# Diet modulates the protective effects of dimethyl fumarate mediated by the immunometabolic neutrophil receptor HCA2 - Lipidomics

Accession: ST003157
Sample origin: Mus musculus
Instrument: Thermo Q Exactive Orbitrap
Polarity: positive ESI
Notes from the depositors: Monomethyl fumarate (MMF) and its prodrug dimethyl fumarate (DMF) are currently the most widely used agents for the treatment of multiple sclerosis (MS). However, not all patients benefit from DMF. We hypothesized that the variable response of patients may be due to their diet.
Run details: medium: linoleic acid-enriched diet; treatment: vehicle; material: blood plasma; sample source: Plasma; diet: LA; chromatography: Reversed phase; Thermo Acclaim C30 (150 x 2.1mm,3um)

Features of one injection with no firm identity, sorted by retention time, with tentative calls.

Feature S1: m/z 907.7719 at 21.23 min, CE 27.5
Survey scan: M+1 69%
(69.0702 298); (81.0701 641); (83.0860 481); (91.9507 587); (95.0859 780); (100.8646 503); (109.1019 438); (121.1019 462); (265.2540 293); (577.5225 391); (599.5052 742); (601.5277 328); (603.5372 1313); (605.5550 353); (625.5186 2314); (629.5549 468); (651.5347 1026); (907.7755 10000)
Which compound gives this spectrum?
Ion formula probably C57H104NaO6+.
Peaks:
- 69.0702: C5H9+
- 81.0701: C6H9+
- 83.0860: C6H11+
- 95.0859: C7H11+
- 109.1019: C8H13+
- 121.1019: C9H13+
- 265.2540: C18H33O+
- 651.5347: C41H72NaO4+
- 907.7755: C57H104NaO6+ precursor

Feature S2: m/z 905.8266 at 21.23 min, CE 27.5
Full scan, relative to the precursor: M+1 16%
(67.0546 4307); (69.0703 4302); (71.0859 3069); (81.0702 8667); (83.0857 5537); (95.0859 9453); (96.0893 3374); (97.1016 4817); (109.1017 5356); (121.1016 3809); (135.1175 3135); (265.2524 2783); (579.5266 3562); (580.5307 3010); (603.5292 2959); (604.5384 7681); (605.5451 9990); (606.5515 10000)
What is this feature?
Ion formula probably C56H109N2O6+. This ion alone may not settle the call.
Peaks:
- 67.0546: C5H7+
- 69.0703: C5H9+
- 71.0859: C5H11+
- 81.0702: C6H9+
- 83.0857: C6H11+
- 95.0859: C7H11+
- 97.1016: C7H13+
- 109.1017: C8H13+
- 121.1016: C9H13+
- 135.1175: C10H15+
- 265.2524: C18H33O+
- 580.5307: C36H70NO4+
- 603.5292: C34H71N2O6+
- 605.5451: C34H73N2O6+
- 606.5515: C38H72NO4+

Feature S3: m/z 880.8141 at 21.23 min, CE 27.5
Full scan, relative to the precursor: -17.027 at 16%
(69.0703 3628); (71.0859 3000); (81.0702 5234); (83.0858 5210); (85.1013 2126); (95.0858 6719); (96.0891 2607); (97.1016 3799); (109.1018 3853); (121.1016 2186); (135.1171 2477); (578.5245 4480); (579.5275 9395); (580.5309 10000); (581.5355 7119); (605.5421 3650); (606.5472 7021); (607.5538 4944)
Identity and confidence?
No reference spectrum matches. Formula: undetermined. Fragments with one fitting formula: 135.1171 C10H15+, 121.1016 C9H13+, 109.1018 C8H13+, 97.1016 C7H13+, 95.0858 C7H11+, 85.1013 C6H13+, 83.0858 C6H11+, 81.0702 C6H9+, 71.0859 C5H11+, 69.0703 C5H9+.

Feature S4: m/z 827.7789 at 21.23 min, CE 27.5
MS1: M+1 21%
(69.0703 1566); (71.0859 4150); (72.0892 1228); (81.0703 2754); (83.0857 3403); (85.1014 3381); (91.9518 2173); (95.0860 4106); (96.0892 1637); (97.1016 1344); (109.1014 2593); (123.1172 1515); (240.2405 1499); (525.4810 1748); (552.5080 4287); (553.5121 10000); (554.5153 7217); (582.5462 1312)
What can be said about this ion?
Ion formula probably C50H103N2O6+. This ion alone may not settle the call.
Peaks:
- 69.0703: C5H9+
- 71.0859: C5H11+
- 81.0703: C6H9+
- 83.0857: C6H11+
- 85.1014: C6H13+
- 95.0860: C7H11+
- 97.1016: C7H13+
- 109.1014: C8H13+
- 123.1172: C9H15+
- 554.5153: C34H68NO4+
- 582.5462: C36H72NO4+

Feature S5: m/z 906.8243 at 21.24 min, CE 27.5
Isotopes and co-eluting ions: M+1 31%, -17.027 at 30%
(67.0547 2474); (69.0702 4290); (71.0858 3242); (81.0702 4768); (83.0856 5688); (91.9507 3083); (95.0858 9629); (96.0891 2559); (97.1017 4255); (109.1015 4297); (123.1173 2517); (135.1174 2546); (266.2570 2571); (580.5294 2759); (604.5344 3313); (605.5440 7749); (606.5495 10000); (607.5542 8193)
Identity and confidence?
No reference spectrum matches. Formula: undetermined. Fragments with one fitting formula: 135.1174 C10H15+, 123.1173 C9H15+, 109.1015 C8H13+, 97.1017 C7H13+, 95.0858 C7H11+, 83.0856 C6H11+, 81.0702 C6H9+, 71.0858 C5H11+, 69.0702 C5H9+, 67.0547 C5H7+.

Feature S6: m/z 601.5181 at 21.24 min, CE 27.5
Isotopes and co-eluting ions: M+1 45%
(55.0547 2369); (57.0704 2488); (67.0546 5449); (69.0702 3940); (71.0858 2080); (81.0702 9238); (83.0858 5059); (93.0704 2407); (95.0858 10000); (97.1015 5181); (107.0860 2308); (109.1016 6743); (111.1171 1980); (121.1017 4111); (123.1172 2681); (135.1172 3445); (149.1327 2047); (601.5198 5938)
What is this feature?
C39H69O4+; most likely C39H70O5 as [M+H-H2O]+. No structure assigned.
Peaks:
- 55.0547: C4H7+
- 57.0704: C4H9+
- 67.0546: C5H7+
- 69.0702: C5H9+
- 71.0858: C5H11+
- 81.0702: C6H9+
- 83.0858: C6H11+
- 93.0704: C7H9+
- 95.0858: C7H11+
- 97.1015: C7H13+
- 107.0860: C8H11+
- 109.1016: C8H13+
- 111.1171: C8H15+
- 121.1017: C9H13+
- 123.1172: C9H15+
- 135.1172: C10H15+
- 149.1327: C11H17+
- 601.5198: C39H69O4+ precursor

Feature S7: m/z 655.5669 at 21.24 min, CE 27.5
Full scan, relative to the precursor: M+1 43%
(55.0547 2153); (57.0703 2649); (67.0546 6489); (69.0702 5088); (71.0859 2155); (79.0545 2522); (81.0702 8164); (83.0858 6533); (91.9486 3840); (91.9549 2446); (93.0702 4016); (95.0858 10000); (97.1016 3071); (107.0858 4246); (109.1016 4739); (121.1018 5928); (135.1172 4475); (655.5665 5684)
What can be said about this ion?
Ion formula probably C43H75O4+.
Peaks:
- 55.0547: C4H7+
- 57.0703: C4H9+
- 67.0546: C5H7+
- 69.0702: C5H9+
- 71.0859: C5H11+
- 79.0545: C6H7+
- 81.0702: C6H9+
- 83.0858: C6H11+
- 93.0702: C7H9+
- 95.0858: C7H11+
- 97.1016: C7H13+
- 107.0858: C8H11+
- 109.1016: C8H13+
- 121.1018: C9H13+
- 135.1172: C10H15+
- 655.5665: C43H75O4+ precursor

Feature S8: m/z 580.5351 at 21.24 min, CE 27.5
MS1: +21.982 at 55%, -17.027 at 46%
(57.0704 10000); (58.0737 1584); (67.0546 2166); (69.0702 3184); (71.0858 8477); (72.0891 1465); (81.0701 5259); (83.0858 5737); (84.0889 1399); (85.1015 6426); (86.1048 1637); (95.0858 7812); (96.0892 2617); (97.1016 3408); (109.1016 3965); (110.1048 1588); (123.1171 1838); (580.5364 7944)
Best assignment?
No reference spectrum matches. Formula: undetermined. Fragments with one fitting formula: 123.1171 C9H15+, 109.1016 C8H13+, 97.1016 C7H13+, 95.0858 C7H11+, 85.1015 C6H13+, 83.0858 C6H11+, 81.0701 C6H9+, 71.0858 C5H11+, 69.0702 C5H9+, 67.0546 C5H7+, 57.0704 C4H9+.

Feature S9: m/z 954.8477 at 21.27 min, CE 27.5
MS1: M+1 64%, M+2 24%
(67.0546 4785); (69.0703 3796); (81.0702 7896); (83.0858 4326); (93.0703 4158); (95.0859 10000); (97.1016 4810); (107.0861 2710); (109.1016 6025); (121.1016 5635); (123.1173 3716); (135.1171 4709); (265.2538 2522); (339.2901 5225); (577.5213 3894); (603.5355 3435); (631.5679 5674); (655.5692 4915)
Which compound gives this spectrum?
Ion formula probably C61H110NO6+.

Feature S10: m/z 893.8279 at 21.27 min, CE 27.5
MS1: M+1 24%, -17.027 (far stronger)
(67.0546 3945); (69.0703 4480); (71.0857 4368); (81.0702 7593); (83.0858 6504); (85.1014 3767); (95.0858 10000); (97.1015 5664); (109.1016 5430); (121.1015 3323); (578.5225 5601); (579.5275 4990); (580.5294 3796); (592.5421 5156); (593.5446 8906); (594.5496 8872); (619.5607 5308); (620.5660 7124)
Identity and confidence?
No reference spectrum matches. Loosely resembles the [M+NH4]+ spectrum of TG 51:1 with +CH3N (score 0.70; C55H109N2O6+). Formula: undetermined. Fragments with one fitting formula: 121.1015 C9H13+, 109.1016 C8H13+, 97.1015 C7H13+, 95.0858 C7H11+, 85.1014 C6H13+, 83.0858 C6H11+, 81.0702 C6H9+, 71.0857 C5H11+, 69.0703 C5H9+, 67.0546 C5H7+.

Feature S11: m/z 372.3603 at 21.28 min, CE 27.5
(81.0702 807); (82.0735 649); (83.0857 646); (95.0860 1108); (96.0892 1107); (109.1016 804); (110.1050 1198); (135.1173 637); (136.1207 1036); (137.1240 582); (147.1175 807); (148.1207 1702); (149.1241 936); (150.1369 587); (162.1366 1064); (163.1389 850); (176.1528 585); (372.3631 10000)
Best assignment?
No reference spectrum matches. Formula: undetermined. Fragments with one fitting formula: 147.1175 C11H15+, 135.1173 C10H15+, 109.1016 C8H13+, 95.0860 C7H11+, 83.0857 C6H11+, 81.0702 C6H9+.

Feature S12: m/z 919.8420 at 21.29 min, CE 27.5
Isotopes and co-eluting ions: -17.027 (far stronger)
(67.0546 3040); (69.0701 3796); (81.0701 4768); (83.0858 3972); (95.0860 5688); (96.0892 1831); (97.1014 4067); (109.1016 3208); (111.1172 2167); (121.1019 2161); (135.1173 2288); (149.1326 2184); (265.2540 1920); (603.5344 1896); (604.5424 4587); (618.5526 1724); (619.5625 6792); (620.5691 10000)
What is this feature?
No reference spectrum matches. Formula: undetermined. Fragments with one fitting formula: 149.1326 C11H17+, 135.1173 C10H15+, 121.1019 C9H13+, 111.1172 C8H15+, 109.1016 C8H13+, 97.1014 C7H13+, 95.0860 C7H11+, 83.0858 C6H11+, 81.0701 C6H9+, 69.0701 C5H9+, 67.0546 C5H7+.

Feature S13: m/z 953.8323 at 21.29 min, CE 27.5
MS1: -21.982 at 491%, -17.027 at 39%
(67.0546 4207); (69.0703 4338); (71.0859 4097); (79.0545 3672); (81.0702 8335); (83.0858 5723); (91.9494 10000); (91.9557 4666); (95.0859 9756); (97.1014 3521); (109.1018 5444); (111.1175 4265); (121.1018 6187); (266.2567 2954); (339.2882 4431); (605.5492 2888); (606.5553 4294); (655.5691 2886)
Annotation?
Composition C61H110NO6+; not identified further. The selected precursor is its M+1 isotope peak.

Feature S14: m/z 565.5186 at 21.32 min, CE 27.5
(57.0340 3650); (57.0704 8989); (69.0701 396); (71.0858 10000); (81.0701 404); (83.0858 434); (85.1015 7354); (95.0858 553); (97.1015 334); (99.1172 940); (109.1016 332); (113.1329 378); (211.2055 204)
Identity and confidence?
Ion formula probably C36H69O4+. The spectrum may be mixed.
Peaks:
- 57.0340: C3H5O+
- 57.0704: C4H9+
- 71.0858: C5H11+
- 81.0701: C6H9+
- 83.0858: C6H11+
- 85.1015: C6H13+
- 95.0858: C7H11+
- 99.1172: C7H15+

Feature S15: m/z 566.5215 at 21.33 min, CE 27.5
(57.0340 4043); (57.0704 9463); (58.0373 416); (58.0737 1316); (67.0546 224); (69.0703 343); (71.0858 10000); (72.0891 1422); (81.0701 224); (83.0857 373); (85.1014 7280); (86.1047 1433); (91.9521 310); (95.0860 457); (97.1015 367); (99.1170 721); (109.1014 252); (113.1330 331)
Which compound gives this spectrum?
Ion formula probably C36H69O4+. The spectrum may be mixed.
